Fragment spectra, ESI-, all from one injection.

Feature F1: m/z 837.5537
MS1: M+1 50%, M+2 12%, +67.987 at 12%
227.2004,50% [C14H27O2-]
255.2316,48% [C16H31O2-]
269.2477,47% [C17H33O2-]
283.1154,18% [C14H19O6-]
323.0964,87%
494.3220,22%
551.3052,36%
579.3335,26%
791.6024,22%
837.5469,100% [C43H82O13P- precursor]
Best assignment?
A weak lead: PI 34:0, C43H83O13P, [M-H]-. A better scan would help confirm this. It comes off at 6.4 min. Collision energy 35.

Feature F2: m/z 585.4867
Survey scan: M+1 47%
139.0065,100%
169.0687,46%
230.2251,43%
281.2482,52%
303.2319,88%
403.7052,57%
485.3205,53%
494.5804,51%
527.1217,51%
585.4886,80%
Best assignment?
Tentative composition C38H65O4-. A better scan would help confirm this. Some main peaks are unassigned, so the spectrum may be mixed. It comes off at 6.6 min. Collision energy 35.

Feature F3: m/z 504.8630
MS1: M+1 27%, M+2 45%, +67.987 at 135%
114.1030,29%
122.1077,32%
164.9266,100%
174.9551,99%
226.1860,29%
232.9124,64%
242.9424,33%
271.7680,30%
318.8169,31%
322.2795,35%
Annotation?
Likely inorganic or metal-containing ion. It comes off at 6.2 min. Collision energy 35.

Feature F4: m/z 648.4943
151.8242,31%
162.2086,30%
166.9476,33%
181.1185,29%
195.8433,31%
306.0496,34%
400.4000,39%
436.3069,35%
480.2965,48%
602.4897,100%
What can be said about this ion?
The ion is C37H66N3O6-. A better scan would help confirm this. The spectrum may be mixed. It comes off at 6.5 min. Collision energy 35.

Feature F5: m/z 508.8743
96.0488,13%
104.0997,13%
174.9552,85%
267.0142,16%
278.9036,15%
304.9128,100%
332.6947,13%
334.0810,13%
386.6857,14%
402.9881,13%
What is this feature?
Likely inorganic or metal-containing ion. The spectrum may be mixed. It comes off at 5.9 min. Collision energy 35.

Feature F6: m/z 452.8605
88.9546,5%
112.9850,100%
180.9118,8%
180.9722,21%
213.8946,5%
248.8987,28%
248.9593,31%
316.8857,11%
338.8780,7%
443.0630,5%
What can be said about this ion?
Likely inorganic or metal-containing ion. The spectrum may be mixed. It comes off at 6.6 min. Collision energy 35.

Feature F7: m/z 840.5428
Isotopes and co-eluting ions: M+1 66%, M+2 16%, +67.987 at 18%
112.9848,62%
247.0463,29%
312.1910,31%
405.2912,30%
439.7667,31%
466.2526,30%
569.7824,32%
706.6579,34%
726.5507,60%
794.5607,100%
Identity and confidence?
Tentative composition C43H79NNaO13-. Another ion of the same compound would help confirm this. Some main peaks are unassigned, so the spectrum may be mixed. It comes off at 6.4 min. Collision energy 35.

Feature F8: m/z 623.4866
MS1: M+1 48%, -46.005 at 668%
83.9071,5%
111.0811,5% [C7H11O-]
112.9849,5%
277.2163,6% [C18H29O2-]
281.2473,68% [C18H33O2-]
295.2262,38% [C18H31O3-]
313.2371,58% [C18H33O4-]
476.8419,5%
577.4820,100% [C36H65O5- (loss of CH2O2)]
601.8354,5%
Which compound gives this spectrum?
Tentative composition C37H67O7-. It comes off at 5.7 min. Collision energy 35.

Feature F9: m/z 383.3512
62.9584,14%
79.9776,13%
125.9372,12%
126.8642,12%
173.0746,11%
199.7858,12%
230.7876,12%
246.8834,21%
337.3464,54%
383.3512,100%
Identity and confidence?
Tentative composition C24H47O3-. A better scan would help confirm this. It comes off at 5.9 min. Collision energy 35.

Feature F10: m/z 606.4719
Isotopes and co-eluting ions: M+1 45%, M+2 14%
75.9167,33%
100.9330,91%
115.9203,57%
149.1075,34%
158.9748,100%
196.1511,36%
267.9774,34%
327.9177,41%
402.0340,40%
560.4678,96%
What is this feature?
The ion is C36H64NO6-. A better scan would help confirm this. Some main peaks are unassigned, so the spectrum may be mixed. It comes off at 6.6 min. Collision energy 35.

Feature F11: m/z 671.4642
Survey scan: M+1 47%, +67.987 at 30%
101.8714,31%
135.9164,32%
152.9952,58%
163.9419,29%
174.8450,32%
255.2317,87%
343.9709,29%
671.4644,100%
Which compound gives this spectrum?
The ion is C37H68O8P-. A better scan would help confirm this. It comes off at 6.0 min. Collision energy 35.

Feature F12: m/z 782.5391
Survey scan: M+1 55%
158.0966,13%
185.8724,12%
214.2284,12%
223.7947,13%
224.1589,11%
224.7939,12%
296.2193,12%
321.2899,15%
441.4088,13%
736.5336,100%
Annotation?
Neutral losses: CH2O2 to 736.5336. It comes off at 6.1 min. Collision energy 35.

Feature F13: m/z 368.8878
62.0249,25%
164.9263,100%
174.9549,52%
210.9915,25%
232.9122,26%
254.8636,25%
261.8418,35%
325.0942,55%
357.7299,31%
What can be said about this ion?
Likely inorganic or metal-containing ion. The spectrum may be mixed. It comes off at 5.6 min. Collision energy 35.

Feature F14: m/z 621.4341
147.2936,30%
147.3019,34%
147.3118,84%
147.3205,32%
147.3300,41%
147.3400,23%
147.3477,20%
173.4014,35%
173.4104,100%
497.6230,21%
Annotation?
Tentative composition C34H60F3O6-. Another ion of the same compound would help confirm this. Some main peaks are unassigned, so the spectrum may be mixed. It comes off at 5.4 min. Collision energy 35.

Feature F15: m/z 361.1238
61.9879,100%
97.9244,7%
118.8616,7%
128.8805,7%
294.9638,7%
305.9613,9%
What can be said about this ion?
Formula candidates: C11H22FN2O10- (score 0.91, explains 42%). It comes off at 5.2 min. Collision energy 35.

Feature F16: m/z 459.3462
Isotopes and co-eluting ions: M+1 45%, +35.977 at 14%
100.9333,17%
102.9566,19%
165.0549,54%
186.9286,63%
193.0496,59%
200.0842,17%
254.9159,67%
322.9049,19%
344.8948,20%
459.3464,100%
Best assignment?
The ion is C29H47O4-. A better scan would help confirm this. Some main peaks are unassigned, so the spectrum may be mixed. It comes off at 6.3 min. Collision energy 35.

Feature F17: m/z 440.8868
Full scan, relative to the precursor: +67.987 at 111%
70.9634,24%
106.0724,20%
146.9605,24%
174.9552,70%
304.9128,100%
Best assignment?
Likely inorganic or metal-containing ion. It comes off at 5.6 min. Collision energy 35.

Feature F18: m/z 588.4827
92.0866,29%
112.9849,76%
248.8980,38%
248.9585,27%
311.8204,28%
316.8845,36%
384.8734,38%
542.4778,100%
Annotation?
Tentative composition C33H66NO7-. Some main peaks are unassigned, so the spectrum may be mixed. The spectrum may be mixed. It comes off at 5.7 min. Collision energy 35.

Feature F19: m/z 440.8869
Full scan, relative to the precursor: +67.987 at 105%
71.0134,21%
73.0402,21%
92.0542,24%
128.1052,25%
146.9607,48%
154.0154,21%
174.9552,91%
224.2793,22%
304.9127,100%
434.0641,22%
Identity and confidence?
Unknown. It comes off at 6.2 min. Collision energy 35.

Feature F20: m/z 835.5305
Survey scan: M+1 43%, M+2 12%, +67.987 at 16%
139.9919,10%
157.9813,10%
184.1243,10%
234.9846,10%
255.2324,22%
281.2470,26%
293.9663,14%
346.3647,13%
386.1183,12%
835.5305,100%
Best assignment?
The ion is C43H80O13P-. A better scan would help confirm this. It comes off at 5.8 min. Collision energy 35.

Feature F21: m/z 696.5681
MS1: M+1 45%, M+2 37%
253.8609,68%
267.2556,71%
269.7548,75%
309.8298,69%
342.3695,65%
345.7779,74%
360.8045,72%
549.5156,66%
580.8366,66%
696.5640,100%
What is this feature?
Likely inorganic or metal-containing ion. It comes off at 6.3 min. Collision energy 35.

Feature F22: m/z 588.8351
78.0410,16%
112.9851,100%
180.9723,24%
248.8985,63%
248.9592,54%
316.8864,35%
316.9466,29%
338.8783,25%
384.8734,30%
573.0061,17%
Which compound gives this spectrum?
Likely inorganic or metal-containing ion. The spectrum may be mixed. It comes off at 6.2 min. Collision energy 35.

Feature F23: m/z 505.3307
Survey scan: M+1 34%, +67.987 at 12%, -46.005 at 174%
164.9263,3%
459.3249,100% [C32H43O2- (loss of CH2O2)]
What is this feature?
Tentative composition C33H45O4-. It comes off at 5.3 min. Collision energy 35.

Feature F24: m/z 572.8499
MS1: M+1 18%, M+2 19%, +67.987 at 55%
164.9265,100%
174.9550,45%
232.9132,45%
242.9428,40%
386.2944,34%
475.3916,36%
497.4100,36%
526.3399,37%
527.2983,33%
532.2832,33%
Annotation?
Likely inorganic or metal-containing ion. A better scan would help confirm this. It comes off at 6.2 min. Collision energy 35.

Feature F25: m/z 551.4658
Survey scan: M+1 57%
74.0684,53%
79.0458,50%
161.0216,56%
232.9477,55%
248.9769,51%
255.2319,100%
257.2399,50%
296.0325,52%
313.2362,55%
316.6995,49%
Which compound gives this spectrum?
Tentative composition C34H63O5-. A better scan would help confirm this. Some main peaks are unassigned, so the spectrum may be mixed. It comes off at 5.6 min. Collision energy 35.

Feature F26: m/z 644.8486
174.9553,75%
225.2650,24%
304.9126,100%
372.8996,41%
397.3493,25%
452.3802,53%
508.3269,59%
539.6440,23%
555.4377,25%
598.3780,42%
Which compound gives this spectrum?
Likely inorganic or metal-containing ion. A better scan would help confirm this. The spectrum may be mixed. It comes off at 6.0 min. Collision energy 35.

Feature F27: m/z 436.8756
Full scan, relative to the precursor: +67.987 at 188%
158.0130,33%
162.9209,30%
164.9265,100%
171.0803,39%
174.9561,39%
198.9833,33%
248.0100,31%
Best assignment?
Likely inorganic or metal-containing ion. It comes off at 5.4 min. Collision energy 35.

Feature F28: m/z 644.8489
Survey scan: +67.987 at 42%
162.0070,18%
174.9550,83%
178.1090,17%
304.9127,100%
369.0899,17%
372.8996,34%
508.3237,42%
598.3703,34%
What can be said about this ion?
Likely inorganic or metal-containing ion. It comes off at 6.6 min. Collision energy 35.

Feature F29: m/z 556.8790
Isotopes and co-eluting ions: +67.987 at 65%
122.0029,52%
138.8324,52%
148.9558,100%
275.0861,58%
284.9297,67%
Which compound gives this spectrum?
Likely inorganic or metal-containing ion. It comes off at 5.6 min. Collision energy 35.

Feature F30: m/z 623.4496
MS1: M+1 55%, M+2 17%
103.1408,9%
226.2037,8%
226.9429,9%
453.4814,9%
455.3874,9% [C31H51O2-]
577.4464,100% [C35H61O6- (loss of CH2O2)]
Annotation?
Tentative composition C36H63O8-. It comes off at 5.4 min. Collision energy 35.

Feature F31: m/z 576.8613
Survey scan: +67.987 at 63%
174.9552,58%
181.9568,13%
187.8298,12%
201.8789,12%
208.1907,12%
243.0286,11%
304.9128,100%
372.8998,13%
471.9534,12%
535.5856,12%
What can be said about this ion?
Likely inorganic or metal-containing ion. It comes off at 6.6 min. Collision energy 35.

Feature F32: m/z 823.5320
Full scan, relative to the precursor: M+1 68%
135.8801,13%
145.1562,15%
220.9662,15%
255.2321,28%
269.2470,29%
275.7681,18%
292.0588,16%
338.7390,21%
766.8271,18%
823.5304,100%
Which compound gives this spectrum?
Tentative composition C42H80O13P-. A better scan would help confirm this. It comes off at 5.9 min. Collision energy 35.

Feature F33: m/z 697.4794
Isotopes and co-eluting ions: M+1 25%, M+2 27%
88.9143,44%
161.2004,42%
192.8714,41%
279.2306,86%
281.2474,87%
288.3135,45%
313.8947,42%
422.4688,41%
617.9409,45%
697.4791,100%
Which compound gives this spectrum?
A weak lead: PA 36:3, C39H71O8P, [M-H]-. It comes off at 6.0 min. Collision energy 35.

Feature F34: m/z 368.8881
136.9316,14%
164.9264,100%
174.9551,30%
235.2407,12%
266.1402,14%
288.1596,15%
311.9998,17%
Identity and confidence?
Likely inorganic or metal-containing ion. The spectrum may be mixed. It comes off at 6.7 min. Collision energy 35.

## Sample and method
Species: Homo sapiens
Acquired on: Obitrap ID-X Tribrid
Study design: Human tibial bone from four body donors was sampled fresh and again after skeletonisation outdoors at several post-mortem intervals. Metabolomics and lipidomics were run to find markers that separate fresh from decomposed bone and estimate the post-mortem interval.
Clinical group: deceased body donor
Method: HILIC, negative ESI, metabolomics
Decomposition stage: Skeletonised
Time: 790 days post-mortem
Material: tibial bone
Title: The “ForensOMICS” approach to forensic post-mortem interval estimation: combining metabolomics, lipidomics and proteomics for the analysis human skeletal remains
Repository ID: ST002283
